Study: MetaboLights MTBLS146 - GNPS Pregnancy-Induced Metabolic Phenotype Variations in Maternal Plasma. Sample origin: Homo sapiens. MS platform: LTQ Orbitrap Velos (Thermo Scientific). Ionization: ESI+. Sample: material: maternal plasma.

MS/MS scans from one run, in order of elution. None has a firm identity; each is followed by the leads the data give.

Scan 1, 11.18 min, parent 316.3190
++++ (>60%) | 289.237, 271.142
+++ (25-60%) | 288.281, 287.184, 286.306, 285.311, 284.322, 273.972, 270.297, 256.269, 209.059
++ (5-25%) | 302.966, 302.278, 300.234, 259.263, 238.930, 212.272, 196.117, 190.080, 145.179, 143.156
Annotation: Tentative composition C19H42NO2+. This scan alone may not settle the call. Much of the strong signal is not assigned to this ion.

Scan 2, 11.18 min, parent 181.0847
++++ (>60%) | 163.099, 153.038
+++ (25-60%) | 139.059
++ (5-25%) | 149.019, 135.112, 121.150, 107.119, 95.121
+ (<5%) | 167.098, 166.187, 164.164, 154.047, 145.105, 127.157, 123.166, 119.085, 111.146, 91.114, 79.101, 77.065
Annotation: Tentative composition C10H13O3+. This scan alone may not settle the call. Much of the strong signal is not assigned to this ion.

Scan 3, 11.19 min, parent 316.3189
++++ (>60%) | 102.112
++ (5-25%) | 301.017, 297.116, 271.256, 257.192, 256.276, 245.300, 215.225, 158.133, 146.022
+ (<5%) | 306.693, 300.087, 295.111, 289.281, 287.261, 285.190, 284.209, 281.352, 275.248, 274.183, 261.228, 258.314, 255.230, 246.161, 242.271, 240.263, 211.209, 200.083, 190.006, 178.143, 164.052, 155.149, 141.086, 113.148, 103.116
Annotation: Tentative composition C19H42NO2+. This scan alone may not settle the call. Much of the strong signal is not assigned to this ion.

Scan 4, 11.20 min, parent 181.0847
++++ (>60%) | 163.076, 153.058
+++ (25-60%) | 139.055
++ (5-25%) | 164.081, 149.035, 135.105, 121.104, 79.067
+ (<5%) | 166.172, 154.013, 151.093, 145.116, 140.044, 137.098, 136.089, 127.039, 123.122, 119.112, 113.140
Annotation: Tentative composition C10H13O3+. This scan alone may not settle the call. Much of the strong signal is not assigned to this ion.

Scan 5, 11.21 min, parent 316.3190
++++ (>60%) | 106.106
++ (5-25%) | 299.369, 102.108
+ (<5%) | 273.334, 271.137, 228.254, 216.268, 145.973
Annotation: Tentative composition C19H42NO2+. This scan alone may not settle the call. Much of the strong signal is not assigned to this ion.

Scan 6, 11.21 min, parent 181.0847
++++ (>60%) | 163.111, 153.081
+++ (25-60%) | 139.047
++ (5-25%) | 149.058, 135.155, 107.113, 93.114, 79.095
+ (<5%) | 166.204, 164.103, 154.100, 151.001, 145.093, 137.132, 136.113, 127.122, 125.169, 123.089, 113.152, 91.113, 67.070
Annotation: Tentative composition C10H13O3+. This scan alone may not settle the call. Much of the strong signal is not assigned to this ion.

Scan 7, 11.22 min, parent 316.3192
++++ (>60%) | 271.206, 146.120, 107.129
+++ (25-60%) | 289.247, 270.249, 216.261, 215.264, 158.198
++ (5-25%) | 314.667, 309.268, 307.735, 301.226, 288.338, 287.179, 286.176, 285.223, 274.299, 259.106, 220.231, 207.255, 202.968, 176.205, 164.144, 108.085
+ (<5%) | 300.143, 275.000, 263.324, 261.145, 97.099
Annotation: Tentative composition C19H42NO2+. This scan alone may not settle the call. Much of the strong signal is not assigned to this ion.

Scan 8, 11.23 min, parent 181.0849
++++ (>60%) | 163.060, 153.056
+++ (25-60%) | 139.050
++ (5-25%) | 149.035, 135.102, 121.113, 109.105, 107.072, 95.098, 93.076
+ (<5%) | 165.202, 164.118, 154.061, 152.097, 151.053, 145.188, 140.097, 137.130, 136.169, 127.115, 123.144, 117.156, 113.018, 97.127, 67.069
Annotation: Tentative composition C10H13O3+. This scan alone may not settle the call. Much of the strong signal is not assigned to this ion.
